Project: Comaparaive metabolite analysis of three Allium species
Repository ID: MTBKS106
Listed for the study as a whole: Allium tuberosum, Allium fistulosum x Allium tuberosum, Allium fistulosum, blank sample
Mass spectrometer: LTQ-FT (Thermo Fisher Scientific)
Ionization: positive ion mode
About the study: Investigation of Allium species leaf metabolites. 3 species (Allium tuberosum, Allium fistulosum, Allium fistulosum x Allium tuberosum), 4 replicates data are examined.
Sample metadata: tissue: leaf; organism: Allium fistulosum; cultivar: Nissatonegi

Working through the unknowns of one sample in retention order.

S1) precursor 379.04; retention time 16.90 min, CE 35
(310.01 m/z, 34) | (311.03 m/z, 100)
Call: Likely inorganic or metal-containing ion. This scan alone may not settle the call.

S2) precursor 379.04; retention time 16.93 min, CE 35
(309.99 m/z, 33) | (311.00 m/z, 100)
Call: Likely inorganic or metal-containing ion. This scan alone may not settle the call.

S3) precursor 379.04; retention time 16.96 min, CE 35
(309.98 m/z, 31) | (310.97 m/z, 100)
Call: Likely inorganic or metal-containing ion. This scan alone may not settle the call.

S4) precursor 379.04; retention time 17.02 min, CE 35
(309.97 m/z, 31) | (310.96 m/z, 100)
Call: Likely inorganic or metal-containing ion. This scan alone may not settle the call.

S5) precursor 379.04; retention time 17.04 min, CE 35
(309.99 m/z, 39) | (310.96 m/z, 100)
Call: Likely inorganic or metal-containing ion. This scan alone may not settle the call.

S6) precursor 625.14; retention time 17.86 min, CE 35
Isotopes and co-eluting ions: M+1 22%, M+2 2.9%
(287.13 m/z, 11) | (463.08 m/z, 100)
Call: Tentative composition C27H29O17+. This scan alone may not settle the call.
Chance of each structure for C27H28O17 [M+H]+: Luteolin 4'-glucoside 7-galacturonide, O=C(O)C1OC(Oc2cc(O)c3c(=O)cc(-c4ccc(OC5OC(CO)C(O)C(O)C5O)c(O)c4)oc3c2)C(O)C(O)C1O 33%; something else 67%

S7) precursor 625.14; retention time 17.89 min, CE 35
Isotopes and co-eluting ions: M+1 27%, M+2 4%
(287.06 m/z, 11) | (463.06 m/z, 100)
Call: Tentative composition C27H29O17+. This scan alone may not settle the call.

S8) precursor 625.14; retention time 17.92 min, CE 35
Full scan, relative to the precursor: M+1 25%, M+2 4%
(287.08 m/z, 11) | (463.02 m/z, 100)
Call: Tentative composition C27H29O17+. This scan alone may not settle the call.
Chance of each structure for C27H28O17 [M+H]+: Luteolin 4'-glucoside 7-galacturonide, O=C(O)C1OC(Oc2cc(O)c3c(=O)cc(-c4ccc(OC5OC(CO)C(O)C(O)C5O)c(O)c4)oc3c2)C(O)C(O)C1O 33%; something else 67%

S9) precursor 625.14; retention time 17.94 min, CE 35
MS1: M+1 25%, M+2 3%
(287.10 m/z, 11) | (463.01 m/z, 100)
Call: Tentative composition C27H29O17+. This scan alone may not settle the call.

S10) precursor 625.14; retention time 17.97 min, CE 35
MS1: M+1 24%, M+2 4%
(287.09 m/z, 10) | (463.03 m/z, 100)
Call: Tentative composition C27H29O17+. This scan alone may not settle the call.
Chance of each structure for C27H28O17 [M+H]+: Luteolin 4'-glucoside 7-galacturonide, O=C(O)C1OC(Oc2cc(O)c3c(=O)cc(-c4ccc(OC5OC(CO)C(O)C(O)C5O)c(O)c4)oc3c2)C(O)C(O)C1O 33%; something else 67%

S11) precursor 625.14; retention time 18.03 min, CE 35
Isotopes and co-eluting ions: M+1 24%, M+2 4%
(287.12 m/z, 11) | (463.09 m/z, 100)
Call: [M+H]+ of C27H28O17; a weak lead is Luteolin 4'-glucoside 7-galacturonide, O=C(O)C1OC(Oc2cc(O)c3c(=O)cc(-c4ccc(OC5OC(CO)C(O)C(O)C5O)c(O)c4)oc3c2)C(O)C(O)C1O or something close to it.
Chance of each structure for C27H28O17 [M+H]+: Luteolin 4'-glucoside 7-galacturonide, O=C(O)C1OC(Oc2cc(O)c3c(=O)cc(-c4ccc(OC5OC(CO)C(O)C(O)C5O)c(O)c4)oc3c2)C(O)C(O)C1O 52%; something else 48%

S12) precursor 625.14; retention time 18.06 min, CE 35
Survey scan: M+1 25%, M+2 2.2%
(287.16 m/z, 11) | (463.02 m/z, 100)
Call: Tentative composition C27H29O17+. This scan alone may not settle the call.

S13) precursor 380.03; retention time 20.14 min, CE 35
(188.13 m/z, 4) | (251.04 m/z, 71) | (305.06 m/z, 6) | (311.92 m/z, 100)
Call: Likely inorganic or metal-containing ion. This scan alone may not settle the call. The spectrum may be mixed.

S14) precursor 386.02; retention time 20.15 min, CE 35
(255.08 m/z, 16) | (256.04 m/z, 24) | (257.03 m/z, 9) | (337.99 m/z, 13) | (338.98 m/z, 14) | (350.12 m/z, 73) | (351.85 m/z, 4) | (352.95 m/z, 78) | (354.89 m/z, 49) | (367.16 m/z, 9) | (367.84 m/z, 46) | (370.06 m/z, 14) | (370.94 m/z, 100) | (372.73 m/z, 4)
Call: Likely inorganic or metal-containing ion. This scan alone may not settle the call.

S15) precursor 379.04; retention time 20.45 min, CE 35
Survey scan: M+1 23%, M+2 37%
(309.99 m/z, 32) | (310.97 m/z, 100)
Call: Likely inorganic or metal-containing ion. This scan alone may not settle the call.

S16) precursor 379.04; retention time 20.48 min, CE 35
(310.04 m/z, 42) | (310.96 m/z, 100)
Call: Likely inorganic or metal-containing ion. This scan alone may not settle the call.

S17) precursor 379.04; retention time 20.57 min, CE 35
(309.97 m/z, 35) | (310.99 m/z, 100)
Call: Likely inorganic or metal-containing ion. This scan alone may not settle the call.

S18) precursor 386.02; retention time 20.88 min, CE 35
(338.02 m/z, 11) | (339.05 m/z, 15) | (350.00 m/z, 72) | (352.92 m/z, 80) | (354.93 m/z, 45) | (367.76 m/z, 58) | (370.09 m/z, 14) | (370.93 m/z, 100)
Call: Likely inorganic or metal-containing ion.

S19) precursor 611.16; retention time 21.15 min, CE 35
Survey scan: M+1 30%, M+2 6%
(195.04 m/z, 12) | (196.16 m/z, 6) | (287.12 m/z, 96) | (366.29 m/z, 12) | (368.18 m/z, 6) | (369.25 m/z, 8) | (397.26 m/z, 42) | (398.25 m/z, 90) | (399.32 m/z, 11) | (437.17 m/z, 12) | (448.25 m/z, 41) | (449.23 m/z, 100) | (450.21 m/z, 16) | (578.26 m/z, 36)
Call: Tentative composition C27H31O16+. This scan alone may not settle the call.

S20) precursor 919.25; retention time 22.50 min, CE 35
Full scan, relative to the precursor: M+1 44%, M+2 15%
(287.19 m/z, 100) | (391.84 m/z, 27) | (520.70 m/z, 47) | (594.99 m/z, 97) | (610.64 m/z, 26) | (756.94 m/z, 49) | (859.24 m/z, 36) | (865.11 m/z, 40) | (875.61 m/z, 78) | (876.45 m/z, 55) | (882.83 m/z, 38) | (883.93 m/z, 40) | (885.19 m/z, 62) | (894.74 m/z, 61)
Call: Tentative composition C42H47O23+. This scan alone may not settle the call.

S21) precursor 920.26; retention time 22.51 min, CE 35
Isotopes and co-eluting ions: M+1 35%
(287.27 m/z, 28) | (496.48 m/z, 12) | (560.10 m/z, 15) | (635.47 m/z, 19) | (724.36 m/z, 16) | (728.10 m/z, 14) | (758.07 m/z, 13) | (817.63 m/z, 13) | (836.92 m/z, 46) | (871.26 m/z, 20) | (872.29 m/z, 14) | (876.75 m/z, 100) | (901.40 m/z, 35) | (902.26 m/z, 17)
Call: Tentative composition C42H47O23+. What was isolated is the M+1 isotope of that ion.

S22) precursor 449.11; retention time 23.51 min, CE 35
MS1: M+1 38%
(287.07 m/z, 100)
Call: Tentative composition C21H21O11+. This scan alone may not settle the call.

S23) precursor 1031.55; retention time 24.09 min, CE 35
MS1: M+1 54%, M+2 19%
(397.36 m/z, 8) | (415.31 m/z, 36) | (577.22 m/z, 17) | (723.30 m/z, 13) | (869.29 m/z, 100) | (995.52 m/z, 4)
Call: Tentative composition C51H83O21+. This scan alone may not settle the call.

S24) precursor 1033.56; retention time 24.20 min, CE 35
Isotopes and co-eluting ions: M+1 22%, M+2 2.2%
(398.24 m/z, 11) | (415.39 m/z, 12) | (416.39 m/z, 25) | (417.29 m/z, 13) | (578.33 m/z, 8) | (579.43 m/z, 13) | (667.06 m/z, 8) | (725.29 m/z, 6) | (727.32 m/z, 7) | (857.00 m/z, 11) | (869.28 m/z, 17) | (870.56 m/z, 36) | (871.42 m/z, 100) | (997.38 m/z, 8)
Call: Tentative composition C51H83O21+. What was isolated is the M+2 isotope of that ion.

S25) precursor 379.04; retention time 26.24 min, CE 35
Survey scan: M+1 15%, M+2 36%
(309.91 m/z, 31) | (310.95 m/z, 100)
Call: Likely inorganic or metal-containing ion.

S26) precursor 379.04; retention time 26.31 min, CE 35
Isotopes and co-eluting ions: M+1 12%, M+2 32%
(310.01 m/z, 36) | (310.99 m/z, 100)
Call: Likely inorganic or metal-containing ion. This scan alone may not settle the call.

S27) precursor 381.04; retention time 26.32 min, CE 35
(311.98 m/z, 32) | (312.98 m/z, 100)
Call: Likely inorganic or metal-containing ion. This scan alone may not settle the call.

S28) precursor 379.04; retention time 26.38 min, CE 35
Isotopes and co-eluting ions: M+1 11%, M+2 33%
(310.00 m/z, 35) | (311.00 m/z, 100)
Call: Likely inorganic or metal-containing ion. This scan alone may not settle the call.

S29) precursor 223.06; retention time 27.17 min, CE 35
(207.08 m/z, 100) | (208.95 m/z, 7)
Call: Likely siloxane background ion. This scan alone may not settle the call.
